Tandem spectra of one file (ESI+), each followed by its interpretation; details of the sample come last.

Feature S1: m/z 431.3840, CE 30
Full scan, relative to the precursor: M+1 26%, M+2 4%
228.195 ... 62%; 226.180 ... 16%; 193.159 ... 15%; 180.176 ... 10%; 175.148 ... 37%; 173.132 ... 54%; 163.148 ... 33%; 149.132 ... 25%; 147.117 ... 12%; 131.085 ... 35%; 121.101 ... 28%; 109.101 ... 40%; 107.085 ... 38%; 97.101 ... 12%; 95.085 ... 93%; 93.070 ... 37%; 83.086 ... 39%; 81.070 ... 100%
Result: Candidate ion formulas, none certain: C24H51N2O4+ (score 0.77, explains 94%). If C24H51N2O4+: peaks explained: 228.195 C13H26NO2+, 226.180 C13H24NO2+, 193.159 C13H21O+, 175.148 C13H19+, 173.132 C13H17+, 163.148 C12H19+, 149.132 C11H17+, 147.117 C11H15+, 131.085 C10H11+, 121.101 C9H13+, 109.101 C8H13+, 107.085 C8H11+, 97.101 C7H13+, 95.085 C7H11+, 93.070 C7H9+, 83.086 C6H11+, 81.070 C6H9+. Eluted at 167 s.

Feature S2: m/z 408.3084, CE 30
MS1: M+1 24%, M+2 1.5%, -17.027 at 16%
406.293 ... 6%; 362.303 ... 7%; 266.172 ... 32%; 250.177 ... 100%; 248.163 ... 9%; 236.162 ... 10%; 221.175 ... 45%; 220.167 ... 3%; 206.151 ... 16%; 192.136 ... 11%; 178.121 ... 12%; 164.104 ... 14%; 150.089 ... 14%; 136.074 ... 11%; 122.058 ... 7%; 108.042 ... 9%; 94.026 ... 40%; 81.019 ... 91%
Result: Candidate ion formulas, none certain: C22H43NNaO4+ (score 0.51, explains 85%). If right, neutral C22H43NO4, [M+Na]+. If C22H43NNaO4+: assigned ions: 362.303 C21H41NNaO2+, 266.172 C13H25NNaO3+, 250.177 C13H25NNaO2+, 248.163 C13H23NNaO2+, 236.162 C12H23NNaO2+, 221.175 C11H25O4+, 206.151 C11H21NNaO+, 192.136 C10H19NNaO+, 178.121 C9H17NNaO+, 164.104 C8H15NNaO+, 150.089 C7H13NNaO+, 136.074 C6H11NNaO+, 122.058 C5H9NNaO+, 108.042 C4H7NNaO+, 94.026 C3H5NNaO+, 81.019 CH5O4+. Eluted at 167 s.

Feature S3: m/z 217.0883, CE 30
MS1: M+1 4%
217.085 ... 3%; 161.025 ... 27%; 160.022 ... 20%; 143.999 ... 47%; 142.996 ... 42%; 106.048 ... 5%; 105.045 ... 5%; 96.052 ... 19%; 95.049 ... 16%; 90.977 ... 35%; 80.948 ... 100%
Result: Neutral losses: C4H8 to 161.025. By mass alone: 95.049 C6H7O+. Eluted at 175 s.

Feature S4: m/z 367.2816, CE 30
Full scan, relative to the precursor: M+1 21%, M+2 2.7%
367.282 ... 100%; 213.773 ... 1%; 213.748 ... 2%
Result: Composition C20H40NaO4+; not identified further. Another ion of the same compound would help confirm this. Eluted at 176 s.

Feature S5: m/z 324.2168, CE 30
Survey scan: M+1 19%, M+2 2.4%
205.086 ... 14%; 149.023 ... 100% = C8H5O3+
Result: Composition C18H30NO4+; not identified further. Likely class: Benzene and substituted derivatives. Eluted at 177 s.

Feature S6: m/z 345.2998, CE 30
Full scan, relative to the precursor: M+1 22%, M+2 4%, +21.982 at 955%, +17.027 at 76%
327.289 ... 100% = C20H39O3+ (loss of H2O); 271.263 ... 9% = C17H35O2+ (loss of C3H6O2); 253.252 ... 33% = C17H33O+ (loss of C3H8O3); 235.242 ... 5% = C17H31+; 214.264 ... 7%; 137.132 ... 8% = C10H17+; 123.117 ... 18% = C9H15+; 111.117 ... 7% = C8H15+; 109.101 ... 36% = C8H13+; 99.117 ... 4%; 97.101 ... 26% = C7H13+; 95.085 ... 60% = C7H11+; 85.101 ... 51% = C6H13+; 83.086 ... 27% = C6H11+; 81.070 ... 33% = C6H9+; 75.044 ... 2%; 71.086 ... 61% = C5H11+
Result: Probably MG 17:0, C20H40O4, as [M+H]+. Eluted at 178 s.

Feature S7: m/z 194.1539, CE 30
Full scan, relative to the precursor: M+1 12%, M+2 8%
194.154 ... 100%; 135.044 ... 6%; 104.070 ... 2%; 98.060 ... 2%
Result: Composition C12H20NO+; not identified further. May be an in-source fragment. Eluted at 178 s.

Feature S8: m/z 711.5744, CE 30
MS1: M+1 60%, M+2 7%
367.282 ... 100% = C20H40NaO4+
Result: Probably MG 17:0, C20H40O4, as [2M+Na]+. Another ion of the same compound would help confirm this. Eluted at 179 s.

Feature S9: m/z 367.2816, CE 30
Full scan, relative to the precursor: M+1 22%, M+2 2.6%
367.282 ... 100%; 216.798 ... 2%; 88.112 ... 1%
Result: Composition C20H40NaO4+; not identified further. Another ion of the same compound would help confirm this. Eluted at 179 s.

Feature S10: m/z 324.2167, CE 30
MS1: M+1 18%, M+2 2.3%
219.732 ... 4%; 205.085 ... 12%; 149.023 ... 100% = C8H5O3+
Result: Likely formula C18H26O4 ([M+NH4]+, ion C18H30NO4+). Likely class: Benzene and substituted derivatives. Eluted at 180 s.
Chance of each structure for C18H26O4 [M+NH4]+: 0.18 1-O-butyl 2-O-hexyl benzene-1,2-dicarboxylate, CCCCCCOC(=O)c1ccccc1C(=O)OCCCC; 0.82 other

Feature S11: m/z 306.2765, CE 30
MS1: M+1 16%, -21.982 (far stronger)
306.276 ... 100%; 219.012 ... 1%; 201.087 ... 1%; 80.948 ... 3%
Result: Composition C18H37NNaO+; not identified further. Another ion of the same compound would help confirm this. Eluted at 185 s.

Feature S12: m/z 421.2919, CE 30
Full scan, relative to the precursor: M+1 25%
421.292 ... 100% = precursor; 361.271 ... 1% = C21H38NaO3+ (loss of C2H4O2); 339.290 ... 1% = C21H39O3+ (loss of C2H3NaO2)
Result: Ion formula probably C23H42NaO5+. Eluted at 186 s.

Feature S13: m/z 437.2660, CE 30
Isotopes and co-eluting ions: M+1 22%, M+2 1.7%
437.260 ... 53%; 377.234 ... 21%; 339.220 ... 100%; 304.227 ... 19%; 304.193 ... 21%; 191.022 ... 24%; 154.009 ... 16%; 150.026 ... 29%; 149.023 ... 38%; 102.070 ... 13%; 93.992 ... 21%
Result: Composition C23H42KO5+; not identified further. Another ion of the same compound would help confirm this. Eluted at 188 s.

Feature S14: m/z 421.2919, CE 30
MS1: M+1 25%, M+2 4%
421.292 ... 100% = precursor; 361.270 ... 1%; 339.289 ... 2% = C21H39O3+ (loss of C2H3NaO2)
Result: Ion formula probably C23H42NaO5+. Eluted at 188 s.

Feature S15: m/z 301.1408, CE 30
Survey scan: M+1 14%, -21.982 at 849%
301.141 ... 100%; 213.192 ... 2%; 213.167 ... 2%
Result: Composition C16H22NaO4+; not identified further. This scan alone may not settle the call. Eluted at 189 s.

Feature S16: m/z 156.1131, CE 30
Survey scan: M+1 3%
156.113 ... 15% = precursor; 112.076 ... 6% = C6H10NO+ (loss of CH4N2); 111.092 ... 100% = C6H11N2+ (loss of CH3NO); 84.081 ... 13% = C5H10N+ (loss of C2H4N2O)
Result: Likely formula C7H13N3O ([M+H]+, ion C7H14N3O+). Eluted at 192 s.

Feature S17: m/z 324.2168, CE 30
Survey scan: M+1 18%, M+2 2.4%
214.046 ... 15%; 205.085 ... 14%; 149.023 ... 100% = C8H5O3+; 80.948 ... 5%
Result: Likely formula C18H26O4 ([M+NH4]+, ion C18H30NO4+). Eluted at 192 s.
Chance of each structure for C18H26O4 [M+NH4]+: 0.12 1-O-butyl 2-O-hexyl benzene-1,2-dicarboxylate, CCCCCCOC(=O)c1ccccc1C(=O)OCCCC; 0.88 other

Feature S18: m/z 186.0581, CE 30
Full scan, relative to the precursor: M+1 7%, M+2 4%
186.058 ... 100% = precursor; 168.047 ... 2% = C8H10NOS+ (loss of H2O); 106.065 ... 6% = C7H8N+ (loss of CH4O2S); 93.057 ... 1% = C6H7N+•
Result: Ion formula probably C8H12NO2S+. The call may need more than this one scan. Eluted at 193 s.

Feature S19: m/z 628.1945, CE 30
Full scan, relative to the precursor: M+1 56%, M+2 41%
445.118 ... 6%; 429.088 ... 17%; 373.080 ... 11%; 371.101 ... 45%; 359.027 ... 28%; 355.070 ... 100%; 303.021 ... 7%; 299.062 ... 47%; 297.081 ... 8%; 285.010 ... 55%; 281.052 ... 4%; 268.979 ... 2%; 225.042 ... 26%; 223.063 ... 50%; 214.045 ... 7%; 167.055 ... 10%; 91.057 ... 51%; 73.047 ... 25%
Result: Likely siloxane background ion. Eluted at 198 s.

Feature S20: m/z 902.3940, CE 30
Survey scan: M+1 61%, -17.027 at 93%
885.366 ... 82% = C53H59O8P2+ (loss of NH3); 807.320 ... 20% = C47H53O8P2+ (loss of C6H9N); 767.288 ... 25% = C44H49O8P2+; 729.273 ... 7% = C41H47O8P2+; 689.242 ... 24% = C38H43O8P2+; 649.211 ... 18% = C35H39O8P2+; 611.195 ... 5% = C32H37O8P2+; 571.164 ... 10% = C29H33O8P2+; 531.132 ... 3%; 495.133 ... 3%; 493.118 ... 2%; 455.101 ... 3%; 377.054 ... 9% = C14H19O8P2+; 337.023 ... 2%; 119.085 ... 100% = C9H11+; 91.054 ... 33% = C7H7+; 83.049 ... 8% = C5H7O+
Result: Ion formula probably C53H62NO8P2+. Eluted at 199 s.
Chance of each structure for C53H58O8P2 [M+NH4]+: 0.46 CC(C)(c1ccccc1)c1ccc(OP2(=O)OCC3(CO2)COP(=O)(Oc2ccc(C(C)(C)c4ccccc4)cc2C(C)(C)c2ccccc2)OC3)c(C(C)(C)c2ccccc2)c1; 0.54 other

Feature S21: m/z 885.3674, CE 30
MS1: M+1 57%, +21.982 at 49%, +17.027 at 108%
885.365 ... 32% = precursor; 807.319 ... 13% = C47H53O8P2+ (loss of C6H6); 767.287 ... 17% = C44H49O8P2+; 729.272 ... 4%; 689.241 ... 14% = C38H43O8P2+; 649.210 ... 10% = C35H39O8P2+; 611.194 ... 4%; 571.163 ... 8% = C29H33O8P2+; 495.132 ... 2%; 455.101 ... 2%; 377.054 ... 8% = C14H19O8P2+; 119.085 ... 100% = C9H11+; 91.054 ... 40% = C7H7+; 83.049 ... 8% = C5H7O+
Result: Tentatively CC(C)(c1ccccc1)c1ccc(OP2(=O)OCC3(CO2)COP(=O)(Oc2ccc(C(C)(C)c4ccccc4)cc2C(C)(C)c2ccccc2)OC3)c(C(C)(C)c2ccccc2)c1 (C53H58O8P2, [M+H]+). Eluted at 199 s.
Chance of each structure for C53H58O8P2 [M+H]+: 0.57 CC(C)(c1ccccc1)c1ccc(OP2(=O)OCC3(CO2)COP(=O)(Oc2ccc(C(C)(C)c4ccccc4)cc2C(C)(C)c2ccccc2)OC3)c(C(C)(C)c2ccccc2)c1; 0.43 other

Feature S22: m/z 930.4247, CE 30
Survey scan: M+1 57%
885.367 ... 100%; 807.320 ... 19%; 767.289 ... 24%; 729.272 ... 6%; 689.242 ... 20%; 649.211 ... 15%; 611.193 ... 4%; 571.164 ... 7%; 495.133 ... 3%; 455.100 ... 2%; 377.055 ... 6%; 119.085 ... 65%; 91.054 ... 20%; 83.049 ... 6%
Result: Neutral losses: C2H7N to 885.367. By mass alone: 119.085 C9H11+, 91.054 C7H7+, 83.049 C5H7O+. Possible markers: 91.054 (benzyl or tropylium). Eluted at 200 s.

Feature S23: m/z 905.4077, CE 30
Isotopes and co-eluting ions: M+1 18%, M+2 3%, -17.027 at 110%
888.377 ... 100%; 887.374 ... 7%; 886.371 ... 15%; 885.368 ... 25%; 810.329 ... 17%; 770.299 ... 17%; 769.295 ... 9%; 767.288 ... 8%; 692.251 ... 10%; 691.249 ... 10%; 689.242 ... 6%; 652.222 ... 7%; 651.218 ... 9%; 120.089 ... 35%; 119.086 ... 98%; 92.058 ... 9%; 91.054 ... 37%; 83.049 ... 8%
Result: By mass alone: 119.086 C9H11+, 91.054 C7H7+, 83.049 C5H7O+. Possible markers: 91.054 (benzyl or tropylium). Eluted at 200 s.

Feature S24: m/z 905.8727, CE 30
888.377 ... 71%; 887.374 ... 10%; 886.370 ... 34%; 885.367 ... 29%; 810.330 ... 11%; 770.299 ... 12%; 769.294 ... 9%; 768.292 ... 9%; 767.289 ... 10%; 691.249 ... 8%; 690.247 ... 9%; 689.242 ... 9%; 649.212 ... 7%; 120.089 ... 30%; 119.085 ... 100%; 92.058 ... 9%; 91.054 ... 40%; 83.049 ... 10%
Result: By mass alone: 119.085 C9H11+, 91.054 C7H7+, 83.049 C5H7O+. Possible markers: 91.054 (benzyl or tropylium). The spectrum may be mixed. Eluted at 201 s.

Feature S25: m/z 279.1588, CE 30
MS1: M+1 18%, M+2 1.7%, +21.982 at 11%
167.034 ... 3%; 149.023 ... 100% = C8H5O3+
Result: Tentatively MEHP, CCCCC(CC)COC(=O)c1ccccc1C(=O)O (C16H22O4, [M+H]+). Eluted at 205 s.
Chance of each structure for C16H22O4 [M+H]+: 0.66 MEHP, CCCCC(CC)COC(=O)c1ccccc1C(=O)O; 0.04 Octyl hydrogen phthalate, CCCCCCCCOC(=O)c1ccccc1C(=O)O; 0.30 other

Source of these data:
Species: Homo sapiens
MS platform: Thermo Q Exactive HF hybrid Orbitrap
Time: 12 days
Material: iPSC-derived cardiomyocytes
Method: reversed phase C18, positive mode
Genotype: wild type
Treatment: fatty acid supplementation
Mass range: lowmz
Title: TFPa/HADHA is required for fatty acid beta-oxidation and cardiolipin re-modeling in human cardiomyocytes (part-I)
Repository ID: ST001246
